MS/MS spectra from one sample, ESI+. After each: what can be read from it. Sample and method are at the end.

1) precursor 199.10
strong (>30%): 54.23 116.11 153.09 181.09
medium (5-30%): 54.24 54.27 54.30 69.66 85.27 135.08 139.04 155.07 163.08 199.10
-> Ion formula C10H15O4+; adduct and structure open. Another ion of the same compound would help confirm this. Retention time: 322 s.

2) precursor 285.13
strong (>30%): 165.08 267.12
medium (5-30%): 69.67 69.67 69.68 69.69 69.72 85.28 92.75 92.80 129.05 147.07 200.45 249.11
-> Ion formula probably C14H21O6+. Another ion of the same compound would help confirm this. Retention time: 338 s.

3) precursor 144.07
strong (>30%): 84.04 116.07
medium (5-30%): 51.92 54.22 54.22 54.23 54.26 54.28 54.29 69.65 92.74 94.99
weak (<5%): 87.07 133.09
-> Ion formula probably C6H10NO3+. A better scan would help confirm this. Retention time: 349 s.

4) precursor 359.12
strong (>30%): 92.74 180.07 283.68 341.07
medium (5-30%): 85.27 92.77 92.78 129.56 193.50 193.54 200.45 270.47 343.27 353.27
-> Ion formula probably C18H19N2O6+. Another ion of the same compound would help confirm this. Retention time: 290 s.

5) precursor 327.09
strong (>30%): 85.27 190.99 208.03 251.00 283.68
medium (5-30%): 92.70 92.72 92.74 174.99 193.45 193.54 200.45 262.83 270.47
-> Ion formula C13H20NaO6S+; adduct and structure open. Another ion of the same compound would help confirm this. Retention time: 296 s.

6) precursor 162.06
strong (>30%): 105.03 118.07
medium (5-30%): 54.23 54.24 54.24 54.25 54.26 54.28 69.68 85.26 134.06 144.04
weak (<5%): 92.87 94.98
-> Likely formula C9H7NO2 ([M+H]+, ion C9H8NO2+). A better scan would help confirm this. Retention time: 324 s.
Possible structures for C9H7NO2 [M+H]+ (probability): 19% Indole-3-carboxylic acid, O=C(O)c1c[nH]c2ccccc12 | 5% Indole-5-carboxylic acid, O=C(O)c1ccc2[nH]ccc2c1 | 76% something else

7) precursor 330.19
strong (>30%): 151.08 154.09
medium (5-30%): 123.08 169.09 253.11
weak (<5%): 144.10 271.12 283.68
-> A weak lead: CAR 9:2;O2, C16H27NO6, [M+H]+. A better scan would help confirm this. Retention time: 304 s.

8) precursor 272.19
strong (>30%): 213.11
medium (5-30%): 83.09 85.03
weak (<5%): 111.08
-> Ion formula probably C14H26NO4+. A better scan would help confirm this. Retention time: 334 s.

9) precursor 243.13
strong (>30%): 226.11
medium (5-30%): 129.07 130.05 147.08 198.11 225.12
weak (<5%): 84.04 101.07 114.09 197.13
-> Likely formula C11H18N2O4 ([M+H]+, ion C11H19N2O4+). Likely class: Carboxylic acids and derivatives. A better scan would help confirm this. Retention time: 285 s.

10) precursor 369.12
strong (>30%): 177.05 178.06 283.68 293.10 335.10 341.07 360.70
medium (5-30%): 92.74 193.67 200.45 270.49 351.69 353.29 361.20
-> Ion formula probably C17H21O9+. A better scan would help confirm this. Retention time: 332 s.

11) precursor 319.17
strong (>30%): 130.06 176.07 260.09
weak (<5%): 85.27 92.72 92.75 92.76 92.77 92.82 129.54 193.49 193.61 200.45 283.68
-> Ion formula probably C17H23N2O4+. A better scan would help confirm this. Retention time: 319 s.
Possible structures for C17H22N2O4 [M+H]+ (probability): 27% C[N+](C)(C)CC(CC(=O)[O-])OC(=O)Cc1c[nH]c2ccccc12 | 73% something else

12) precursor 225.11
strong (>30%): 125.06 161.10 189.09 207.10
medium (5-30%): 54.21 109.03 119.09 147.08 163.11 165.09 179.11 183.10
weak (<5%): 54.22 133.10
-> Ion formula probably C12H17O4+. A better scan would help confirm this. Retention time: 312 s.

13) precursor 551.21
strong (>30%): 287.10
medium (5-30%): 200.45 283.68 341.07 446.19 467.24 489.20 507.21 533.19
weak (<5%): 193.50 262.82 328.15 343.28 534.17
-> Tentatively Phenylacetylglutamine, NC(=O)CCC(NC(=O)Cc1ccccc1)C(=O)O (C13H16N2O4, [2M+Na]+). Another ion of the same compound would help confirm this. Retention time: 292 s.

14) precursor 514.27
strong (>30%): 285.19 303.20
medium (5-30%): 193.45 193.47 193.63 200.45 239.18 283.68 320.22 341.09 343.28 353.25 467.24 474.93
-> Ion formula C25H40NO10+; adduct and structure open. A better scan would help confirm this. Retention time: 347 s.

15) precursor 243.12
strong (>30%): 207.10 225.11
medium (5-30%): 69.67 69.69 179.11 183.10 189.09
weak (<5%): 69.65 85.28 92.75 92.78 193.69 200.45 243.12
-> Ion formula probably C12H19O5+. Another ion of the same compound would help confirm this. Retention time: 342 s.

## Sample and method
Source: Homo sapiens
Instrument: LTQ Orbitrap
Method: positive ionization, DDA, LTQ Orbitrap
Time: 24 h
Material: urine
Treatment: blueberry (Vaccinium corymbosum) supplement
Project: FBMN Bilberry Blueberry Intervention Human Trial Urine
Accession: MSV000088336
